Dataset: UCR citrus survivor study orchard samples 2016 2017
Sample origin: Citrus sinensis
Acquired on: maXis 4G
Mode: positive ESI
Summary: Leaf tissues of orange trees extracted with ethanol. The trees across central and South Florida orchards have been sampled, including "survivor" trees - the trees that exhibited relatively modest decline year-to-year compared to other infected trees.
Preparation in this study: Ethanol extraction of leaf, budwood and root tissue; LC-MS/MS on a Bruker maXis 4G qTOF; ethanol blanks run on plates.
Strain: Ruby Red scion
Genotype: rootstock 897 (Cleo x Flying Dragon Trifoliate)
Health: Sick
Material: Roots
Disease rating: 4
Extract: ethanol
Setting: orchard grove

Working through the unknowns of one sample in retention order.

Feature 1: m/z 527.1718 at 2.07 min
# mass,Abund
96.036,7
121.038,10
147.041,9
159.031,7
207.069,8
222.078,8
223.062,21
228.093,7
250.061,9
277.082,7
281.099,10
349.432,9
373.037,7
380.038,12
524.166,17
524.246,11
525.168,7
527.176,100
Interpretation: The ion is C22H32NaO13+. Another ion of the same compound would help confirm this.

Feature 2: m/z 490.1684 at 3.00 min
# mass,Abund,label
105.032,33,
127.040,14,C6H7O3+
161.107,10,
207.097,10,
215.022,9,
224.105,100,C15H14NO+
225.111,23,
229.084,15,C14H13O3+
242.116,40,C15H16NO2+
243.125,9,
251.067,11,
259.094,10,C15H15O4+
261.118,9,
265.087,15,C17H13O3+
385.197,10,
409.200,10,
456.209,10,
473.235,12,
Interpretation: Best ion formula, uncertain: C24H28NO10+. A better scan would help confirm this. Estimated probability 0.73.
Possible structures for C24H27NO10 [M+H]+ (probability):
O=C(O)CC(=O)OCC1OC(OC(CNC(=O)c2ccccc2)c2ccccc2)C(O)C(O)C1O (in silico), p=14%
not listed, p=86%

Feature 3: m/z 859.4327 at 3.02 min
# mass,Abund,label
137.094,24,
149.097,19,C10H13O+
151.112,12,C10H15O+
179.146,13,
219.140,11,
297.224,13,
409.240,14,
435.295,19,C22H43O8+
463.284,20,C30H39O4+
481.296,31,
482.299,12,
499.305,100,C30H43O6+
500.308,39,
517.317,41,
518.315,29,
535.326,68,C30H47O8+
536.330,26,
697.376,28,C36H57O13+
Interpretation: Ion C42H67O18+, likely [M+H]+ of C42H66O18; structure open. Estimated probability 0.87.

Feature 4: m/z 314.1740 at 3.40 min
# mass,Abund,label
81.072,12,
116.069,33,C5H10NO2+
129.067,16,
145.056,9,
149.062,50,
157.066,31,C11H9O+
171.082,17,
183.085,12,
184.088,23,
199.112,100,C14H15O+
200.112,24,
211.040,11,
219.004,9,
225.085,11,
231.969,13,
243.101,9,C15H15O3+ (loss of C4H9N)
295.908,10,
303.090,14,
Interpretation: Best ion formula, uncertain: C19H24NO3+. Estimated probability 0.84.

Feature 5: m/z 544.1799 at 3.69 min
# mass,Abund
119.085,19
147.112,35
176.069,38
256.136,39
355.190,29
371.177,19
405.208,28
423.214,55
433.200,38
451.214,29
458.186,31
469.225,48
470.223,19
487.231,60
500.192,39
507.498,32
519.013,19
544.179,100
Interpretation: Best ion formula, uncertain: C25H31NNaO11+. Another ion of the same compound would help confirm this.

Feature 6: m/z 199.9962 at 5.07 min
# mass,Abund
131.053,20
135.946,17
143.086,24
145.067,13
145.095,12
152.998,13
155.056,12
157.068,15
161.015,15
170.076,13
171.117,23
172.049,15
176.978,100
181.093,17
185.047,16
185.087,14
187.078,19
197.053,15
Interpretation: Unknown.

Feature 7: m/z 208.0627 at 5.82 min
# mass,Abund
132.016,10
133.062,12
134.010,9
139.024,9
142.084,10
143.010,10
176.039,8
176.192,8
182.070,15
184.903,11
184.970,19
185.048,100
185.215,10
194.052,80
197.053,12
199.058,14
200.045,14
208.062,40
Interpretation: No annotation.

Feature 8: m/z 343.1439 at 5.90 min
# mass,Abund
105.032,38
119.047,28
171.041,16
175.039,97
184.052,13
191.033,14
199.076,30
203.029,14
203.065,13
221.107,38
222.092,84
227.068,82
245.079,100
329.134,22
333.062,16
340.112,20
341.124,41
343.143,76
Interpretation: Best ion formula, uncertain: C22H19N2O2+. A better scan would help confirm this. Some main peaks are unassigned, so the spectrum may be mixed.

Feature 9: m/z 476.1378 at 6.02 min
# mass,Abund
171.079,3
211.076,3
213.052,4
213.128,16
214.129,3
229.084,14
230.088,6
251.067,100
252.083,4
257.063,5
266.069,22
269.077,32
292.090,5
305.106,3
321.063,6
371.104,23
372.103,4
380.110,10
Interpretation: No confident match or formula.

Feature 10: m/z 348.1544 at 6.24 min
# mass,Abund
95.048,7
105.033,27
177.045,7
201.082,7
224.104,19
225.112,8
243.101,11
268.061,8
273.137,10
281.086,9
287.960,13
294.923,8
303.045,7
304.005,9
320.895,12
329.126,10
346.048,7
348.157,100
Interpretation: Best ion formula, uncertain: C20H23NNaO3+. A better scan would help confirm this.

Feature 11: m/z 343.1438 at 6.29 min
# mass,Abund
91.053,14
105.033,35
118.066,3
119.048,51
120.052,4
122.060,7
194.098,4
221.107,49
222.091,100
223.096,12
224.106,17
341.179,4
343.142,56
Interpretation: Formula candidates: C22H19N2O2+, score 0.74; C14H23N4O4S+, score 0.20. Top candidate: [M+H]+ of C22H18N2O2. If C22H19N2O2+: peaks explained: 224.106 C15H14NO+, 222.091 C15H12NO+, 221.107 C15H13N2+, 122.060 C7H8NO+, 119.048 C8H7O+, 105.033 C7H5O+, 91.053 C7H7+.

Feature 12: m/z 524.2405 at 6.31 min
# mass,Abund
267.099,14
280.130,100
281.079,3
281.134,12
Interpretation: Formula candidates: C26H39NO8P+, score 0.10.

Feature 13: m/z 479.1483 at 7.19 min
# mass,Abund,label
91.055,12,C7H7+
92.056,3,
130.065,7,
131.070,4,
218.098,19,
219.097,6,
236.106,28,
251.068,100,
252.071,20,
266.071,10,
269.078,34,C14H14NaO4+
270.085,5,
271.084,4,
292.093,4,
358.147,16,
359.146,6,C27H19O+
372.106,5,
433.240,6,
Interpretation: Best ion formula, uncertain: C28H24NaO6+. A better scan would help confirm this. Estimated probability 0.86.

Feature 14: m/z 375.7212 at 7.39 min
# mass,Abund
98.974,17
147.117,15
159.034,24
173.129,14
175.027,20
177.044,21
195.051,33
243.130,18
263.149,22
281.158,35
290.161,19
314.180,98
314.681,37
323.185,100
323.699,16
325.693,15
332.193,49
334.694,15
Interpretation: Low-mass fragments fit 147.117 C11H15+.

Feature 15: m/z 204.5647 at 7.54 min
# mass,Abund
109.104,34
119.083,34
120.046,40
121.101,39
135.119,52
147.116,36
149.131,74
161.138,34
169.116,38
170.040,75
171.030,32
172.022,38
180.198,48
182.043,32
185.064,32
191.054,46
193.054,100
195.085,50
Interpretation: Unassigned.

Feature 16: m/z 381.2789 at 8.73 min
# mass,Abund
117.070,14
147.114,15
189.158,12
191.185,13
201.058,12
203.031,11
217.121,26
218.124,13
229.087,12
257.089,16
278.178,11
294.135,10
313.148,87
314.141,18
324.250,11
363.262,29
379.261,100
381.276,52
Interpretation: The ion is C26H37O2+. Possibly formed in the source. Some main peaks are unassigned, so the spectrum may be mixed.

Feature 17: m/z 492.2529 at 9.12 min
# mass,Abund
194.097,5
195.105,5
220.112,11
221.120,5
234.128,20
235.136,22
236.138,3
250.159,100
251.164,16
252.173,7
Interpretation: Formula candidates: C33H34NO3+, score 0.42.

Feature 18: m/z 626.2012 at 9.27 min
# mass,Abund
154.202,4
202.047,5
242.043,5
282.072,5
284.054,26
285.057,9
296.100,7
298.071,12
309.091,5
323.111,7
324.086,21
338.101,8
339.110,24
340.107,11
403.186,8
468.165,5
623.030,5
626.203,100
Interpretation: Formula candidates: C35H32NO10+, score 0.14.

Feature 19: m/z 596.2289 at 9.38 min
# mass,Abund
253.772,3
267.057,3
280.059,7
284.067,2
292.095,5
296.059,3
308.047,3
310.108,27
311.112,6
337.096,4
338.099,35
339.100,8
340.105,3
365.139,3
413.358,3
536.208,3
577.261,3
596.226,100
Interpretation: Formula candidates: C23H38N3O15+, score 0.14.

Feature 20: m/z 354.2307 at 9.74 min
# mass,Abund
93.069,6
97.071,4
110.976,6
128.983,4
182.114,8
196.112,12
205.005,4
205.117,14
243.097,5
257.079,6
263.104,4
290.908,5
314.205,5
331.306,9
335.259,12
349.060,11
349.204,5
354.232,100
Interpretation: No confident match or formula.

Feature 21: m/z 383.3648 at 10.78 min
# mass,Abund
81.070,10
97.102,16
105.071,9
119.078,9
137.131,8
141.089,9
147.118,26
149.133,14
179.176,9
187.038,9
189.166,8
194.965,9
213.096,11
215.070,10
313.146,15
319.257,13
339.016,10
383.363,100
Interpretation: Low-mass fragments fit 149.133 C11H17+, 105.071 C8H9+, 97.102 C7H13+, 81.070 C6H9+.

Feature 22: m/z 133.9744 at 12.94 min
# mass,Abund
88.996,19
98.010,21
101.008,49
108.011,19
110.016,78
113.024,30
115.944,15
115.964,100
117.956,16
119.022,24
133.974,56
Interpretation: Probably not a sample metabolite as such: nickel adduct ion, NiC2H6NO2+. Estimated probability 0.84.

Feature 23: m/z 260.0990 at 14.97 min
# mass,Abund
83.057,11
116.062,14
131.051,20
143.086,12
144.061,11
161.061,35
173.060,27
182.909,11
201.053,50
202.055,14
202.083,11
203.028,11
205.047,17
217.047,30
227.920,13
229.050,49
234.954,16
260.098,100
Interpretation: Best ion formula, uncertain: C15H15O4+. What was isolated is the M+1 isotope of that ion.
